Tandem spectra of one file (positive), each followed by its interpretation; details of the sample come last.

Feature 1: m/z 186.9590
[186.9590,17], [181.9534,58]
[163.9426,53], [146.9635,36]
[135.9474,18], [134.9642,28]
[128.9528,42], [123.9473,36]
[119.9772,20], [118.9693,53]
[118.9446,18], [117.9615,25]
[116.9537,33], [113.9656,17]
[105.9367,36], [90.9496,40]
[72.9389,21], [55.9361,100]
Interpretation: Reads as inorganic or metal-containing ion. RT = 939 s

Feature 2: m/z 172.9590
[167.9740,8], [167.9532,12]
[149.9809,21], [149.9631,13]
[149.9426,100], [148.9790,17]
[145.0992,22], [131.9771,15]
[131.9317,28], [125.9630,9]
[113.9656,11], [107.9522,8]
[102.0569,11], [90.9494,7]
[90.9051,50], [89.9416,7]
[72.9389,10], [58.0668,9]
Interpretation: Reads as inorganic or metal-containing ion. RT = 983 s

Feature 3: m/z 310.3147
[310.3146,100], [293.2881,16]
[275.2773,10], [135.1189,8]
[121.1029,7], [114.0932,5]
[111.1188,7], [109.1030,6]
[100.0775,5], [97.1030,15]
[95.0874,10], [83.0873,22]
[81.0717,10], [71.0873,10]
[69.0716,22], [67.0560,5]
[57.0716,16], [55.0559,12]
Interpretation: Precursor loses NH3 to 293.2881, H2O + NH3 to 275.2773. RT = 907 s

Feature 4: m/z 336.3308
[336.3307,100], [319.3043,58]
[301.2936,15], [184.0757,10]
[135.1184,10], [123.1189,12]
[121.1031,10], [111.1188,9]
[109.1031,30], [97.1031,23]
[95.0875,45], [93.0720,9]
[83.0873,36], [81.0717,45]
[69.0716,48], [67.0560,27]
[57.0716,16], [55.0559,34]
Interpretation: Precursor loses NH3 to 319.3043, H2O + NH3 to 301.2936. RT = 919 s

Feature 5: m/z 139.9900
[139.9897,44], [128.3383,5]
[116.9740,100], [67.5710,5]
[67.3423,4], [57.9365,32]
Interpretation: Reads as inorganic or metal-containing ion. RT = 902 s

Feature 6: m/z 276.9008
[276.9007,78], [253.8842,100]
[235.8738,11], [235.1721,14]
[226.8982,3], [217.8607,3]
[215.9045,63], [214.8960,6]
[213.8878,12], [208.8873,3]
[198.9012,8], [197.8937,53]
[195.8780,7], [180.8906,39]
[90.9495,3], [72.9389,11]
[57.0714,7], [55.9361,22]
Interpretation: Reads as inorganic or metal-containing ion. RT = 999 s

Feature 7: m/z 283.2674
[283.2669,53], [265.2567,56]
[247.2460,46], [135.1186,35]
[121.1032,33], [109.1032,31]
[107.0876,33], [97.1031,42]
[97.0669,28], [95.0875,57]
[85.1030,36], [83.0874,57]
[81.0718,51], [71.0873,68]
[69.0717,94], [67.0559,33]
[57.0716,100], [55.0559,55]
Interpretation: Precursor loses H2O to 265.2567, 2 H2O to 247.2460. RT = 1066 s

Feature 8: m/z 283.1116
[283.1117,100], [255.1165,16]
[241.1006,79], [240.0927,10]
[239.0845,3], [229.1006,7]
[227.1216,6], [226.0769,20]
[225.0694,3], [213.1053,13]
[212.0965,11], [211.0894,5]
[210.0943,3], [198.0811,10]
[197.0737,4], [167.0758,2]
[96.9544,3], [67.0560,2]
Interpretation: Formula candidates: C13H19N2O3S+ (50% of fragment height). Precursor loses CO to 255.1165. RT = 901 s

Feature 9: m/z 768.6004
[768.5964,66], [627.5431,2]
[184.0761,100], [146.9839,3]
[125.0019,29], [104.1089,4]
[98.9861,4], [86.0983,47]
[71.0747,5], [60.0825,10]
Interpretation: Ion formula probably C41H84N3NaO6P+. This ion alone may not settle the call. RT = 882 s.
Fragment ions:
  184.0761 = C12H10NO+
  768.5964 = C41H84N3NaO6P+ precursor

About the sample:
Sample origin: Homo sapiens
Study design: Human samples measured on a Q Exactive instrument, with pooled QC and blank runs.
Method: Q Exactive
Title: data grenoble-08-06-2020-blabla
Tags: chu
MassIVE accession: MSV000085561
